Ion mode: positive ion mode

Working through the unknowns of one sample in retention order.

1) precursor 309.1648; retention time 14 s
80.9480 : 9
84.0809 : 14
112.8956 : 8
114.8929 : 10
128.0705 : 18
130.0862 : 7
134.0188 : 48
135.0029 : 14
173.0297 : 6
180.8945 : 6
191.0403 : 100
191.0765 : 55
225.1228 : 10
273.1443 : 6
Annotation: Ion formula C12H25N2O7+; adduct and structure open. A better scan would help confirm this. Some main peaks are unassigned, so the spectrum may be mixed.

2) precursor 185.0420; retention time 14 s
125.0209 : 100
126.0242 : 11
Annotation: C6H10NaO5+; most likely C6H10O5 as [M+Na]+. No structure assigned. Estimated probability 0.76.
Candidates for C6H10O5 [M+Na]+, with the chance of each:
Meglutol, CC(O)(CC(=O)O)CC(=O)O: 18%
(1-acetyloxy-1-hydroxyethyl) acetate, CC(=O)OC(C)(O)OC(C)=O: 10%
not listed: 72%
Fragment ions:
125.0209: C4H6NaO3+ loss of C2H4O2

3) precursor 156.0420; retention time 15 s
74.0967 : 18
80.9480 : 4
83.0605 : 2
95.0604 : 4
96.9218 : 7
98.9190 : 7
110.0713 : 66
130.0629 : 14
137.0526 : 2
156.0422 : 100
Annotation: Reads as inorganic or metal-containing ion. A better scan would help confirm this. Estimated probability 0.78.

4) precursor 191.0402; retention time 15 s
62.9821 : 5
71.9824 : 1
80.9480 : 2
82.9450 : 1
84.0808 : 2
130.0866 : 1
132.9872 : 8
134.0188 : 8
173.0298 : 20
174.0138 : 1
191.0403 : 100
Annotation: Losses from the precursor: H2O to 173.0298.

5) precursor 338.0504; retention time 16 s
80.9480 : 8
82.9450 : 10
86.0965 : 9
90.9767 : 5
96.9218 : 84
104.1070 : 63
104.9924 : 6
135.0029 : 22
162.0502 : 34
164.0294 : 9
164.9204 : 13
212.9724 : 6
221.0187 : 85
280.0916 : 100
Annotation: By mass alone: 104.1070 C5H14NO+, 86.0965 C5H12N+.

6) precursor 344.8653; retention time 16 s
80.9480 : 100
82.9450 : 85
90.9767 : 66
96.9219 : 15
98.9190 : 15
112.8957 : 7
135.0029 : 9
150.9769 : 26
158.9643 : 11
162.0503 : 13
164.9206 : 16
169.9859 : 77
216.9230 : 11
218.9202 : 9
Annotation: Reads as inorganic or metal-containing ion. Estimated probability 0.80.

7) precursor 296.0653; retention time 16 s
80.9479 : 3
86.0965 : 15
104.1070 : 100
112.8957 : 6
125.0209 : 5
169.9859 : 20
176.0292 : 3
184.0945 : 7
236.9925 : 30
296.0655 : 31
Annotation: Likely Glycero-3-phosphocholine, C[N+](C)(C)CCOP(=O)([O-])OCC(O)CO (C8H20NO6P, [M+K]+). Estimated probability 0.80.
Candidates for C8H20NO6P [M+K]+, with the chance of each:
Glycero-3-phosphocholine, C[N+](C)(C)CCOP(=O)([O-])OCC(O)CO: 80%
not listed: 20%
Fragment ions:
86.0965: C5H12N+
104.1070: C5H14NO+ choline
236.9925: C5H11KO6P+ from *CCOP(=O)([O-])OCC(O)CO
296.0655: precursor

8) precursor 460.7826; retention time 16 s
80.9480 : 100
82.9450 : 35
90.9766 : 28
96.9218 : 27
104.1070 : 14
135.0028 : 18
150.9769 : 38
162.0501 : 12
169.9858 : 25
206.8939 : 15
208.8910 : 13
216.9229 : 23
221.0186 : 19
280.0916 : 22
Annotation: Reads as inorganic or metal-containing ion. Estimated probability 0.80.

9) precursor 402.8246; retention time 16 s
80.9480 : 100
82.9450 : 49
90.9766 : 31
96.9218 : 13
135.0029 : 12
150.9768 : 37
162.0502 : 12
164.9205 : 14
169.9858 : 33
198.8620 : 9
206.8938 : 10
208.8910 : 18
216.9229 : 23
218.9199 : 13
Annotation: Reads as inorganic or metal-containing ion. Estimated probability 0.80.

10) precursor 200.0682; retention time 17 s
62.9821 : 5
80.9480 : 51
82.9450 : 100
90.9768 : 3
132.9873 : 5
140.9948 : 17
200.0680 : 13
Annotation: Ion formula C7H15KNO3+; adduct and structure open. Another ion of the same compound would help confirm this. Some main peaks are unassigned, so the spectrum may be mixed.

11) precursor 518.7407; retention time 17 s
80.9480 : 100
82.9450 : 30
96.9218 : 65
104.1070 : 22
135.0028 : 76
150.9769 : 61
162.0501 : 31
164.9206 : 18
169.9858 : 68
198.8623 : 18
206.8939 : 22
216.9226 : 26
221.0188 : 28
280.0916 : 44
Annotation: Reads as inorganic or metal-containing ion. Estimated probability 0.80.

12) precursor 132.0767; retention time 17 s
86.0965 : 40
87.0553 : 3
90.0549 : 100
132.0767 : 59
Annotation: Likely Creatine, CN(CC(=O)O)C(=N)N (C4H9N3O2, [M+H]+). Estimated probability 0.89.
Candidates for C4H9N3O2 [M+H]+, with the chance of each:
Creatine, CN(CC(=O)O)C(=N)N: 89%
not listed: 11%
Fragment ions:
90.0549: C3H8NO2+ loss of CH2N2
132.0767: precursor

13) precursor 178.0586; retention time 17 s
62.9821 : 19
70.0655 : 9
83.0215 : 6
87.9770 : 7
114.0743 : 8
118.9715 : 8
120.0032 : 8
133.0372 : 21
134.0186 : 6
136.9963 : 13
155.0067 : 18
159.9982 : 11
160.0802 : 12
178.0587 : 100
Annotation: Likely histidine, NC(Cc1c[nH]cn1)C(=O)O (C6H9N3O2, [M+Na]+).

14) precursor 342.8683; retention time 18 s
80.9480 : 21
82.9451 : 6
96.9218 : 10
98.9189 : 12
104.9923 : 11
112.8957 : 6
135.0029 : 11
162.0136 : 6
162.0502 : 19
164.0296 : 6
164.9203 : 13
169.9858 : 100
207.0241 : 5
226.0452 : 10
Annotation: Reads as inorganic or metal-containing ion. A better scan would help confirm this. Estimated probability 0.78.

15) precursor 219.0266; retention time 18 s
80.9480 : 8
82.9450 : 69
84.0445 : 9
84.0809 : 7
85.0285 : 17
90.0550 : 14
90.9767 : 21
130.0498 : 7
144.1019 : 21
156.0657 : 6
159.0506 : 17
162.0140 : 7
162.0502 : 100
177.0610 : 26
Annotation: By mass alone: 130.0498 C5H8NO3+, 90.0550 C3H8NO2+, 85.0285 C4H5O2+, 84.0445 C4H6NO+.

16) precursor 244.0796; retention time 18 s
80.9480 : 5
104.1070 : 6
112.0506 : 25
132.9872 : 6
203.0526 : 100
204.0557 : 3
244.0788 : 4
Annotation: C8H15NNaO6+; most likely C8H15NO6 as [M+Na]+. No structure assigned. A better scan would help confirm this. Estimated probability 0.91.
Candidates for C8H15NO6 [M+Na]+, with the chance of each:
N-acetylglucosamine, CC(=O)NC1C(O)OC(CO)C(O)C1O: 5%
N#CCC(O)C(O)C(O)C(O)C(O)CO (in silico): 4%
N-Acetyl-D-Mannosamine, CC(=O)NC(C=O)C(O)C(O)C(O)CO: 4%
2-ethanimidoyl-6-(hydroxymethyl)oxane-2,3,4,5-tetrol, CC(=N)C1(O)OC(CO)C(O)C(O)C1O: 3%
not listed: 84%
Fragment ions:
104.1070: C5H14NO+
203.0526: C6H12NaO6+ loss of C2H3N
244.0788: precursor

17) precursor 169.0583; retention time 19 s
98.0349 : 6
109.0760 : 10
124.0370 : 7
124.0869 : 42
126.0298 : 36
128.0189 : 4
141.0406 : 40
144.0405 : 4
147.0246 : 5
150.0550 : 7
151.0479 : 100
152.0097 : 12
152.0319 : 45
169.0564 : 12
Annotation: Likely Glutamine, NC(=O)CCC(N)C(=O)O (C5H10N2O3, [M+Na]+). Estimated probability 0.81.
Candidates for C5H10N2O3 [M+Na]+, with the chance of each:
Glutamine, NC(=O)CCC(N)C(=O)O: 81%
not listed: 19%
Fragment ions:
124.0370: C4H7NNaO2+ loss of CH3NO
151.0479: C5H8N2NaO2+ loss of H2O
152.0319: C5H7NNaO3+ loss of NH3
169.0564: precursor

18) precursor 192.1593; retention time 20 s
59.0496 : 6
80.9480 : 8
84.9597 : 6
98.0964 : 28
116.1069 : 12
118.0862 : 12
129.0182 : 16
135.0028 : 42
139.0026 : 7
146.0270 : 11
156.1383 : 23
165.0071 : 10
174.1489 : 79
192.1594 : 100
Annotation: Tentatively Triisopropanolamine, CC(O)CN(CC(C)O)CC(C)O (C9H21NO3, [M+H]+). Estimated probability 0.59.
Candidates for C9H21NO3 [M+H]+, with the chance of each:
Triisopropanolamine, CC(O)CN(CC(C)O)CC(C)O: 59%
not listed: 41%
Fragment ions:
59.0496: C3H7O+
98.0964: C6H12N+ loss of C3H10O3
116.1069: C6H14NO+ loss of C3H8O2
118.0862: C5H12NO2+ loss of C4H10O
156.1383: C9H18NO+ loss of 2 H2O
174.1489: C9H20NO2+ loss of H2O
192.1594: precursor

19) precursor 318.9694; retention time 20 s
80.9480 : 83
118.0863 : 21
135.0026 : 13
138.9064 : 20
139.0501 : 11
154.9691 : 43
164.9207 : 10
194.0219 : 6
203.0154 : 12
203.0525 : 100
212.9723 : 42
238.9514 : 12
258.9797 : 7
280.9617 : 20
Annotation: Losses from the precursor: C6H12O6 to 138.9064. By mass alone: 118.0863 C5H12NO2+.

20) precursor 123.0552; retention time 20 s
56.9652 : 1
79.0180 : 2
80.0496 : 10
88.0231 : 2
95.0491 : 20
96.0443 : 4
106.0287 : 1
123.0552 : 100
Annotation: Ion formula C6H7N2O+; adduct and structure open.

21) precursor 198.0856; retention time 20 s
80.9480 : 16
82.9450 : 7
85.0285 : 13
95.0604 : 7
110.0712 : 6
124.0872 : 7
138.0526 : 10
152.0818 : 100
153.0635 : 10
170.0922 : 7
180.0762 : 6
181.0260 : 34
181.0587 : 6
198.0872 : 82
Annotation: C8H12N3O3+; most likely C8H11N3O3 as [M+H]+. No structure assigned. Estimated probability 0.73.
Fragment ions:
85.0285: C4H5O2+
95.0604: C5H7N2+
110.0712: C5H8N3+ loss of C3H4O3
124.0872: C6H10N3+ loss of C2H2O3
152.0818: C7H10N3O+ loss of CH2O2
170.0922: C7H12N3O2+ loss of CO
180.0762: C8H10N3O2+ loss of H2O
198.0872: precursor

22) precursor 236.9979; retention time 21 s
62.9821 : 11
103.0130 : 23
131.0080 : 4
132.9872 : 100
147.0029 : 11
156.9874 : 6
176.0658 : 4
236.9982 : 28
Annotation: Tentative formulas, best first: C7H10O5PS+ (score 0.10, explains 65%).

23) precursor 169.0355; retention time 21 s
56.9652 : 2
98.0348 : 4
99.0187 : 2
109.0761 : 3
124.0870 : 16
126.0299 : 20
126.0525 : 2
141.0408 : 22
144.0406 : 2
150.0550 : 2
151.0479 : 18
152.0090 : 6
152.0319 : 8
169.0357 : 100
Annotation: Likely Uric acid, O=c1[nH]c(=O)c2[nH]c(O)nc2[nH]1 (C5H4N4O3, [M+H]+). Estimated probability 0.76.
Candidates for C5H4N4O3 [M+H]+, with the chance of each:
Uric acid, O=c1[nH]c(=O)c2[nH]c(O)nc2[nH]1: 76%
2,4-dihydro-1H-pyrazolo[4,3-d]pyrimidine-3,5,7-trione, O=c1[nH]c(=O)c2[nH][nH]c(=O)c2[nH]1: 5%
not listed: 19%
Fragment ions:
98.0348: C3H4N3O+ loss of C2HNO2
99.0187: C3H3N2O2+ loss of C2H2N2O
126.0299: C4H4N3O2+ loss of HNCO
141.0408: C4H5N4O2+ loss of CO
152.0319: C5H4N4O2+•
169.0357: precursor

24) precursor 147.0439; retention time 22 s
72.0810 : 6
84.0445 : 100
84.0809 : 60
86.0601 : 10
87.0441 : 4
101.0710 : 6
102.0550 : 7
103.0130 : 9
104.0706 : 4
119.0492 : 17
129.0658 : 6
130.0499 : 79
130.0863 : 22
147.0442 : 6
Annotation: Losses from the precursor: CO to 119.0492. By mass alone: 86.0601 C4H8NO+, 84.0809 C5H10N+, 84.0445 C4H6NO+, 72.0810 C4H10N+.

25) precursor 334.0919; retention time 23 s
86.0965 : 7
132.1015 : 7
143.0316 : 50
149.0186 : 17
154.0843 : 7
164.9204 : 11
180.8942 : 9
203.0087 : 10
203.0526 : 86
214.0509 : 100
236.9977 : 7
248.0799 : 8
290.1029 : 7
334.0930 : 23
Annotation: C11H21NNaO7S+; most likely C11H21NO7S as [M+Na]+. No structure assigned. Estimated probability 0.85.
Candidates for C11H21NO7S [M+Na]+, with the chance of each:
CSCCC(NC(C=O)C(O)C(O)C(O)CO)C(=O)O (in silico): 12%
not listed: 88%
Fragment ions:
86.0965: C5H12N+
132.1015: C6H14NO2+
143.0316: C4H8NaO4+
154.0843: C6H13NNaO2+
203.0526: C6H12NaO6+
214.0509: C7H13NNaO3S+
290.1029: C10H21NNaO5S+ loss of CO2
334.0930: precursor

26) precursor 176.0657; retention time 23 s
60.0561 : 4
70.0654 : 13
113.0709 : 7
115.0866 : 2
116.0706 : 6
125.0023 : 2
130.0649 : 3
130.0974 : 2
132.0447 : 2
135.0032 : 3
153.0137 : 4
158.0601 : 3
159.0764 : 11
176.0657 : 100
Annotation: By mass alone: 113.0709 C5H9N2O+.

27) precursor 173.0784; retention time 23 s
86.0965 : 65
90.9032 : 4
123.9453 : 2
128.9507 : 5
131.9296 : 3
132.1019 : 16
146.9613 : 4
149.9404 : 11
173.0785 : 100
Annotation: Reads as inorganic or metal-containing ion. A better scan would help confirm this. Estimated probability 0.78.

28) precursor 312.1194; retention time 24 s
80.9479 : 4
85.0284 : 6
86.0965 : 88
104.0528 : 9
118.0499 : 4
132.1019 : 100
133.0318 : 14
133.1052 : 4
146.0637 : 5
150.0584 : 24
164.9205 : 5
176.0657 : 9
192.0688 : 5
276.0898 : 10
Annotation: By mass alone: 132.1019 C6H14NO2+, 86.0965 C5H12N+, 85.0284 C4H5O2+.

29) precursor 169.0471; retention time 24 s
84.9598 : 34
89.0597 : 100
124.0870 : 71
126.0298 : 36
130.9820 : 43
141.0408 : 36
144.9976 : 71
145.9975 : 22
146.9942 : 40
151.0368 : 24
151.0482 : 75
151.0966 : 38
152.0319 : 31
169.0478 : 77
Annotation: Ion formula probably C6H10NaO4+. Some main peaks are unassigned, so the spectrum may be mixed.
